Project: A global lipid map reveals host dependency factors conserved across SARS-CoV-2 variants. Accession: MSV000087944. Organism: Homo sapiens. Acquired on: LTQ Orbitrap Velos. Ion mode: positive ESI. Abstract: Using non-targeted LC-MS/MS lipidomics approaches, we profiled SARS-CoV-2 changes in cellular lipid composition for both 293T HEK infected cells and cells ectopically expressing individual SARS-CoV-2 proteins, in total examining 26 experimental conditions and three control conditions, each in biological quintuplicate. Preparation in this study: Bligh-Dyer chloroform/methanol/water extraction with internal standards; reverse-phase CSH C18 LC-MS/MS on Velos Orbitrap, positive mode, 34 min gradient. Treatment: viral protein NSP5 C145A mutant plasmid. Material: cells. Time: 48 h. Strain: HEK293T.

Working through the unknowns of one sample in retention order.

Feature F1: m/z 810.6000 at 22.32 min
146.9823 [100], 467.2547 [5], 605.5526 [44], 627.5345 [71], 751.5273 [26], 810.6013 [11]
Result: Best ion formula, uncertain: C44H86NNaO8P+. A better scan would help confirm this. (p = 0.90).
Annotated peaks: 146.9823: C2H5NaO4P+; 467.2547: C23H41NaO6P+; 605.5526: C39H73O4+; 627.5345: C39H72NaO4+ (C5H14NO4P lost); 751.5273: C41H77NaO8P+ (C3H9N lost); 810.6013: C44H86NNaO8P+ (precursor)

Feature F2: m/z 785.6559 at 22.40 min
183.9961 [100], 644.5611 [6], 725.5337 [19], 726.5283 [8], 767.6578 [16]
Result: Best ion formula, uncertain: C45H90N2O6P+.

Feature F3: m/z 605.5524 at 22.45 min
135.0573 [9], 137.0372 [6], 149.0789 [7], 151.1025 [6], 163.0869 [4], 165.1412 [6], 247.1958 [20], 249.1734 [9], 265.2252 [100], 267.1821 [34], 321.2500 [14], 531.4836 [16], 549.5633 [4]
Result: Composition C39H73O4+; not identified further. A better scan would help confirm this. Some main peaks are unassigned, so the spectrum may be mixed.

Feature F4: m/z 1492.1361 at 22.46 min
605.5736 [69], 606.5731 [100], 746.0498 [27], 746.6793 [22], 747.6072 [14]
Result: Best ion formula, uncertain: C82H161N2O16P2+. This ion alone may not settle the call. Some main peaks are unassigned, so the spectrum may be mixed.

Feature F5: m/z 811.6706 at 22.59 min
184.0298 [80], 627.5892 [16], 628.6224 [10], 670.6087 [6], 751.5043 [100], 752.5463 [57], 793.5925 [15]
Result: Best ion formula, uncertain: C47H92N2O6P+. A better scan would help confirm this. Some main peaks are unassigned, so the spectrum may be mixed.

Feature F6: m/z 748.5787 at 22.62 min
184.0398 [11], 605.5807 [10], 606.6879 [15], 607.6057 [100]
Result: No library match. Formula candidates: C41H84NO6P2+, score 0.51.

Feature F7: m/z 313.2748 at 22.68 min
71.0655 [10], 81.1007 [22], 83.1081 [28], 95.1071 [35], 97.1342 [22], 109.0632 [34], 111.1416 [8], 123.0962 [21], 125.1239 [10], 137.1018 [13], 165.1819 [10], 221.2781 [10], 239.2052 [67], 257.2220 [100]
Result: Composition C19H37O3+; not identified further. A better scan would help confirm this. Some main peaks are unassigned, so the spectrum may be mixed.

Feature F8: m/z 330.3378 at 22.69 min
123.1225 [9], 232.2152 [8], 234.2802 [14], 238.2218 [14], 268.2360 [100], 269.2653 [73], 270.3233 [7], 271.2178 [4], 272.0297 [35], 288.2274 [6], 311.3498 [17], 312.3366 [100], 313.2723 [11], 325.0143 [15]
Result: Best ion formula, uncertain: C20H44NO2+. Some main peaks are unassigned, so the spectrum may be mixed.

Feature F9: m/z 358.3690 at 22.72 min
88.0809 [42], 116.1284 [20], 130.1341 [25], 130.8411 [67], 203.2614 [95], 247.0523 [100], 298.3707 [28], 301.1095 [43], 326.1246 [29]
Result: Best ion formula, uncertain: C22H48NO2+. Some main peaks are unassigned, so the spectrum may be mixed.

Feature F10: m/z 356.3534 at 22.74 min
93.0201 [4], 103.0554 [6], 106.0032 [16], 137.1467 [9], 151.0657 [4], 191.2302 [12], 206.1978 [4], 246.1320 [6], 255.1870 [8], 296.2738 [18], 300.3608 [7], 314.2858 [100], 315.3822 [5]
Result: Composition C22H46NO2+; not identified further. Some main peaks are unassigned, so the spectrum may be mixed.

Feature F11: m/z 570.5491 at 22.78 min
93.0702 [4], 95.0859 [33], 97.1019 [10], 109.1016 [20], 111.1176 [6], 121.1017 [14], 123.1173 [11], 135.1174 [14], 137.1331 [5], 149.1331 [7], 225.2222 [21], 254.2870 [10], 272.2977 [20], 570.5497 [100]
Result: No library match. No confident formula. Low-mass fragments fit 149.1331 C11H17+, 137.1331 C10H17+, 135.1174 C10H15+, 123.1173 C9H15+, 121.1017 C9H13+, 111.1176 C8H15+, 109.1016 C8H13+, 97.1019 C7H13+, 95.0859 C7H11+, 93.0702 C7H9+.

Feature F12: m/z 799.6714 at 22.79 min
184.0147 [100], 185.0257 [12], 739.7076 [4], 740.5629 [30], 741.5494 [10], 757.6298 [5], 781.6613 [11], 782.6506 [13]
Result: A weak lead: PE-Cer 44:2;O2, C46H91N2O6P, [M+H]+. A better scan would help confirm this. (p = 0.69).
Annotated peaks: 781.6613: C46H90N2O5P+ (H2O lost)

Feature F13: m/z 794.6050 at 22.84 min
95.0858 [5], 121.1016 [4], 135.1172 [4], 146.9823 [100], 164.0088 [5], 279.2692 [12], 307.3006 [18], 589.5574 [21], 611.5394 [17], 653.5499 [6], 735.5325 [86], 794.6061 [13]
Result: A weak lead: PC O-36:2, C44H86NO7P, [M+Na]+. (p = 0.65).
Annotated peaks: 95.0858: C7H11+; 121.1016: C9H13+; 135.1172: C10H15+; 146.9823: C2H5NaO4P+; 164.0088: C2H8NNaO4P+; 279.2692: C19H35O+; 307.3006: C21H39O+; 589.5574: C39H73O3+; 611.5394: C39H72NaO3+ (C5H14NO4P lost); 735.5325: C41H77NaO7P+ (C3H9N lost); 794.6061: C44H86NNaO7P+ (precursor)

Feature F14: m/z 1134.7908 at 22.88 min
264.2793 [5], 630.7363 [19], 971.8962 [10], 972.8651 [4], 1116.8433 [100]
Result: Best ion formula, uncertain: C60H112NO18+. A better scan would help confirm this.

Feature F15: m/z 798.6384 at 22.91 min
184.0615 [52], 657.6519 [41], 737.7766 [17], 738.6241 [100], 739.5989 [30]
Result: Composition C46H89NO7P+; not identified further. A better scan would help confirm this.

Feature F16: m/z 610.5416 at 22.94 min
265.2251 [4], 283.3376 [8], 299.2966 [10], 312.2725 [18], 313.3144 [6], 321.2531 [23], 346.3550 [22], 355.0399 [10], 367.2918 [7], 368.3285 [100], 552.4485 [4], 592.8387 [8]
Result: Composition C37H72NO5+; not identified further. A better scan would help confirm this.

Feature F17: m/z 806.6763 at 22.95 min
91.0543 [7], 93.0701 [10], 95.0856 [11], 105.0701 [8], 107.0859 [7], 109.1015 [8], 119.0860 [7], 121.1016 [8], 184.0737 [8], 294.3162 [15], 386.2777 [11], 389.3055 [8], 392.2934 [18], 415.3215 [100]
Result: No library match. No confident formula. Low-mass fragments fit 121.1016 C9H13+, 119.0860 C9H11+, 109.1015 C8H13+, 107.0859 C8H11+, 105.0701 C8H9+, 95.0856 C7H11+, 93.0701 C7H9+, 91.0543 C7H7+.

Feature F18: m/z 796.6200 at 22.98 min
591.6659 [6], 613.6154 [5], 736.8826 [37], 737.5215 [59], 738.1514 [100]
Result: Best ion formula, uncertain: C44H88NNaO7P+. A better scan would help confirm this. Some main peaks are unassigned, so the spectrum may be mixed.

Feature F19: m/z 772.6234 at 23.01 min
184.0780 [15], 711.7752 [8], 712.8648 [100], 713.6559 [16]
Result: Best ion formula, uncertain: C44H87NO7P+. Some main peaks are unassigned, so the spectrum may be mixed.

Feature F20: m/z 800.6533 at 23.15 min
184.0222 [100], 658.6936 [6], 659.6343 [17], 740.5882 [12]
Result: Best ion formula, uncertain: C46H91NO7P+. A better scan would help confirm this.

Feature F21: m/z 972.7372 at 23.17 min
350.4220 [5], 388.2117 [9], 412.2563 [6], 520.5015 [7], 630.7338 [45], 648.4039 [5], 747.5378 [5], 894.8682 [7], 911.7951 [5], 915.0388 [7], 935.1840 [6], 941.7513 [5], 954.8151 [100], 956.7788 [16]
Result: Best ion formula, uncertain: C54H102NO13+. A better scan would help confirm this.

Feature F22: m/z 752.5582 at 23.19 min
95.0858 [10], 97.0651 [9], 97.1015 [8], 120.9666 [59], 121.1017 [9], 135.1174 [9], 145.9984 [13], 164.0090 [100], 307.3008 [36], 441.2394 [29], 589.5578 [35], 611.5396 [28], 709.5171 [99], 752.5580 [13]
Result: Likely formula C41H80NO7P ([M+Na]+, ion C41H80NNaO7P+). Class: Glycerophospholipids. A better scan would help confirm this. (p = 0.82).
Annotated peaks: 95.0858: C7H11+; 97.0651: C6H9O+; 97.1015: C7H13+; 121.1017: C9H13+; 135.1174: C10H15+; 145.9984: C2H6NNaO3P+; 164.0090: C2H8NNaO4P+; 307.3008: C21H39O+; 441.2394: C21H39NaO6P+; 589.5578: C39H73O3+ (C2H7NNaO4P lost); 611.5396: C39H72NaO3+ (C2H8NO4P lost); 709.5171: C39H75NaO7P+ (C2H5N lost); 752.5580: C41H80NNaO7P+ (precursor)

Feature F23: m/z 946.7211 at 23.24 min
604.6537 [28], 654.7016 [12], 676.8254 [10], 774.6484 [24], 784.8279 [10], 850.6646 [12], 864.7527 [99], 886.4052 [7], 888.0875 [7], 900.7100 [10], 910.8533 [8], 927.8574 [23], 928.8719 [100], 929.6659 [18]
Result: Best ion formula, uncertain: C52H100NO13+. A better scan would help confirm this. Some main peaks are unassigned, so the spectrum may be mixed.

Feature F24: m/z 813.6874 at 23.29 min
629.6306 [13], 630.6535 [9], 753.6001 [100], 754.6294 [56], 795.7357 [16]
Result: Best ion formula, uncertain: C47H94N2O6P+. A better scan would help confirm this.

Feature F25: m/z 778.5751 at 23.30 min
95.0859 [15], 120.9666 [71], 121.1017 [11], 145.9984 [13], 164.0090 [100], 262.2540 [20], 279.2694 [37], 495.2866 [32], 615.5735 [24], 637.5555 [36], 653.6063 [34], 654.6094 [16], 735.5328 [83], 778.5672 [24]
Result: Best ion formula, uncertain: C43H82NNaO7P+. Class: Glycerophospholipids. (p = 0.81).
Annotated peaks: 95.0859: C7H11+; 121.1017: C9H13+; 145.9984: C2H6NNaO3P+; 164.0090: C2H8NNaO4P+; 262.2540: C18H32N+; 279.2694: C19H35O+; 495.2866: C25H45NaO6P+; 615.5735: C41H75O3+ (C2H7NNaO4P lost); 735.5328: C41H77NaO7P+ (C2H5N lost); 778.5672: C43H82NNaO7P+ (precursor)

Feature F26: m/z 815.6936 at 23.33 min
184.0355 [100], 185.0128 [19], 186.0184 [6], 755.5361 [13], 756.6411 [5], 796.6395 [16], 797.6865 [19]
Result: Best ion formula, uncertain: C47H94N2O6P+. The selected precursor is its M+2 isotope peak.

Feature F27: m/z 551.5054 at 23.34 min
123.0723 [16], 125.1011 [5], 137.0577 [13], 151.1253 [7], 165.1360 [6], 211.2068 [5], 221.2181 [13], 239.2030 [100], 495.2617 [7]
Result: Composition C35H67O4+; not identified further. A better scan would help confirm this. Some main peaks are unassigned, so the spectrum may be mixed.

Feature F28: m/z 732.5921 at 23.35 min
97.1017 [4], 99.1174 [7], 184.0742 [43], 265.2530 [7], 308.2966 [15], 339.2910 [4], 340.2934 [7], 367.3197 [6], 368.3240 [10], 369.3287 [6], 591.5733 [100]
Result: Best ion formula, uncertain: C41H83NO7P+. Class: Glycerophospholipids. (p = 0.81).
Annotated peaks: 97.1017: C7H13+; 99.1174: C7H15+; 184.0742: C5H15NO4P+; 265.2530: C18H33O+; 308.2966: C20H38NO+; 339.2910: C21H39O3+; 591.5733: C39H75O3+ (C2H8NO4P lost)

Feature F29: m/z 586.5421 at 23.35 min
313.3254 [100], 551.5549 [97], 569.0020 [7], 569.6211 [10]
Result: Composition C35H72NO5+; not identified further. A better scan would help confirm this. Some main peaks are unassigned, so the spectrum may be mixed.
